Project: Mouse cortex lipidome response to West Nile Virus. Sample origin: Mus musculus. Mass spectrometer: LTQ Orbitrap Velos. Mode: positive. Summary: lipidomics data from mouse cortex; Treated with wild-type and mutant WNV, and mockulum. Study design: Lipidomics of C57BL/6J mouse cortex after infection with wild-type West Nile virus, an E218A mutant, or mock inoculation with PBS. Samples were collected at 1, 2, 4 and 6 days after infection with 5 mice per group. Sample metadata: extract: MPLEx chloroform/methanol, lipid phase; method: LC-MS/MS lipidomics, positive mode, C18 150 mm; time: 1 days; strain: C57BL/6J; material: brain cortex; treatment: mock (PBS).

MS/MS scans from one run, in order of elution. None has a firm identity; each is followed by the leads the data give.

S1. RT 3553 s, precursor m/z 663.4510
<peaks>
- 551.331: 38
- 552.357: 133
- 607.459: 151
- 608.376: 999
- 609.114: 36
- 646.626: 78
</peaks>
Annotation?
Composition C42H64O4P+; not identified further. This scan alone may not settle the call. Some main peaks are unassigned, so the spectrum may be mixed.

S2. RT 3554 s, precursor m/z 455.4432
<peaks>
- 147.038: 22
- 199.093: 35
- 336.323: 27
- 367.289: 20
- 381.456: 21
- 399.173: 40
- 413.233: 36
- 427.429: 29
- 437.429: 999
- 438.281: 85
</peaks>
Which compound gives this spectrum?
Best ion formula, uncertain: C29H59O3+. This scan alone may not settle the call.

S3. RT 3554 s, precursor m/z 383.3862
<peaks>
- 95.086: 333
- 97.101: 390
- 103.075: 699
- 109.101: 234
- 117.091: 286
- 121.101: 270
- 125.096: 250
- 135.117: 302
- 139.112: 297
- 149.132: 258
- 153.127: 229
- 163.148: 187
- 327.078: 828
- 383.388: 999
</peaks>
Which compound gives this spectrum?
C25H51O2+; most likely C25H50O2 as [M+H]+. No structure assigned. Likely class: Fatty Acyls. Estimated probability 0.87.
Peak assignments: m/z 95.086 C7H11+ | m/z 97.101 C7H13+ | m/z 103.075 C5H11O2+ | m/z 109.101 C8H13+ | m/z 117.091 C6H13O2+ | m/z 121.101 C9H13+ | m/z 125.096 C8H13O+ | m/z 135.117 C10H15+ | m/z 139.112 C9H15O+ | m/z 149.132 C11H17+ | m/z 153.127 C10H17O+ | m/z 163.148 C12H19+ | m/z 383.388 precursor
Possible structures for C25H50O2 [M+H]+ (probability): 0.38 Methyl tetracosanoate, CCCCCCCCCCCCCCCCCCCCCCCC(=O)OC | 0.62 not listed

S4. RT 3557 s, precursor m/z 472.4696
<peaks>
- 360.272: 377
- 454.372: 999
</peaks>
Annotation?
Best ion formula, uncertain: C29H62NO3+. This scan alone may not settle the call.

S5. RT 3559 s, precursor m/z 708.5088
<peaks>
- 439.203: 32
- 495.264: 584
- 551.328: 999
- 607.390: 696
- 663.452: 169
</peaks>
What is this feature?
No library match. Ranked ion formulas (unconfirmed): C44H71NO4P+ 0.12. Mass differences fit C2H7N to 663.452.

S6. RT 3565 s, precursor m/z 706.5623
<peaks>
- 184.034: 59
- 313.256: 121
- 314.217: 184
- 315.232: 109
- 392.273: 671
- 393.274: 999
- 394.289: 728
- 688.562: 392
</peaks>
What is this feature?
Best ion formula, uncertain: C39H79NO7P+. What was isolated is the M+2 isotope of that ion.

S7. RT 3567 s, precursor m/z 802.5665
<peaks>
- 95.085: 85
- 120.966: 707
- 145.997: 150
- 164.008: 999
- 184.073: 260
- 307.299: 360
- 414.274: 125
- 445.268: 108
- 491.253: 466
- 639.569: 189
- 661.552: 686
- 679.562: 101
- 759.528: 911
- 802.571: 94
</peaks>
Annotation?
Best ion formula, uncertain: C45H82NNaO7P+. Estimated probability 0.88.
Peak assignments: m/z 95.085 C7H11+ | m/z 145.997 C2H6NNaO3P+ | m/z 164.008 C2H8NNaO4P+ | m/z 307.299 C21H39O+ | m/z 445.268 C21H43NaO6P+ | m/z 491.253 C25H41NaO6P+ | m/z 661.552 C43H74NaO3+ | m/z 759.528 C43H77NaO7P+ | m/z 802.571 precursor

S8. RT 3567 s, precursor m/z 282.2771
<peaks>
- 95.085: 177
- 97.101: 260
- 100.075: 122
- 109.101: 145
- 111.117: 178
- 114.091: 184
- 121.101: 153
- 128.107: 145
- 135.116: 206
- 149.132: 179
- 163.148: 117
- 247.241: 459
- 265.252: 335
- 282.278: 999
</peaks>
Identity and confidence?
Tentatively the lipid FA 18:1 amide (C18H35NO, [M+H]+). Estimated probability 0.53.
Peak assignments: m/z 95.085 C7H11+ | m/z 97.101 C7H13+ | m/z 100.075 C5H10NO+ | m/z 109.101 C8H13+ | m/z 111.117 C8H15+ | m/z 114.091 C6H12NO+ | m/z 121.101 C9H13+ | m/z 128.107 C7H14NO+ | m/z 135.116 C10H15+ | m/z 149.132 C11H17+ | m/z 247.241 C18H31+ | m/z 265.252 C18H33O+ | m/z 282.278 precursor

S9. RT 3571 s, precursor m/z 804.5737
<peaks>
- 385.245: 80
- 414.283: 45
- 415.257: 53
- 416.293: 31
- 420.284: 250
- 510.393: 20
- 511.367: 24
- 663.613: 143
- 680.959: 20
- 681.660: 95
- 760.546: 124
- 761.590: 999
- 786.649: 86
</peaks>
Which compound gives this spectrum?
Best ion formula, uncertain: C45H82NNaO7P+. What was isolated is the M+2 isotope of that ion.

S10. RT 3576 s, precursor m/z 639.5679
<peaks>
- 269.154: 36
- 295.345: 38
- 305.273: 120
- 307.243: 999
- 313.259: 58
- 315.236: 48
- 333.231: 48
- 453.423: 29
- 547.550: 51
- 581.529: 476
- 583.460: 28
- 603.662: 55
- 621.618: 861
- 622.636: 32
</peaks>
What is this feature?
Best ion formula, uncertain: C43H75O3+.
Peak assignments: m/z 307.243 C23H31+ | m/z 581.529 C40H69O2+

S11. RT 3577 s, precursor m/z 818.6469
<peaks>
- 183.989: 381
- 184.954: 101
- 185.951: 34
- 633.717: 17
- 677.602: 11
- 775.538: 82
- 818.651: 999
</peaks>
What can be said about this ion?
Best ion formula, uncertain: C47H89NNaO8+. Another ion of the same compound would help confirm this.

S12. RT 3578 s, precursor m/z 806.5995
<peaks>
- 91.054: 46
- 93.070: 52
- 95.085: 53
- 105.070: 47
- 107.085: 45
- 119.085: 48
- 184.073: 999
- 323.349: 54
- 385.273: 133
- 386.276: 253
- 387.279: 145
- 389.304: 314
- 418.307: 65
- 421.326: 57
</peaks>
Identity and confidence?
Best ion formula, uncertain: C47H85NO7P+. Estimated probability 0.80.
Peak assignments: m/z 91.054 C7H7+ | m/z 93.070 C7H9+ | m/z 95.085 C7H11+ | m/z 105.070 C8H9+ | m/z 107.085 C8H11+ | m/z 119.085 C9H11+ | m/z 184.073 C5H15NO4P+ | m/z 385.273 C25H37O3+ | m/z 389.304 C25H41O3+ | m/z 418.307 C22H45NO4P+

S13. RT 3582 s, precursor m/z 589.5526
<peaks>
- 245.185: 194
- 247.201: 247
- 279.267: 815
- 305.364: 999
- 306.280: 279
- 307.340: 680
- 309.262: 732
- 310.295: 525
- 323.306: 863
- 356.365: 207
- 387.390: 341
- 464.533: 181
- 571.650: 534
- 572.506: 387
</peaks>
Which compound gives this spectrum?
Composition C39H73O3+; not identified further. This scan alone may not settle the call. Some main peaks are unassigned, so the spectrum may be mixed.

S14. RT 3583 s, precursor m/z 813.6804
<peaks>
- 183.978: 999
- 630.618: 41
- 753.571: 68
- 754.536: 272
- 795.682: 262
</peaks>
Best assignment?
Best ion formula, uncertain: C47H94N2O6P+. This scan alone may not settle the call.

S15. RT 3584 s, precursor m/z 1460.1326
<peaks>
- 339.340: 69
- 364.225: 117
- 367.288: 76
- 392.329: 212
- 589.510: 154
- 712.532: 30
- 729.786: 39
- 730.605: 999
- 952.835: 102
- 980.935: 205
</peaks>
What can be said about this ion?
Best ion formula, uncertain: C82H161N2O14P2+. Another ion of the same compound would help confirm this. Some main peaks are unassigned, so the spectrum may be mixed.
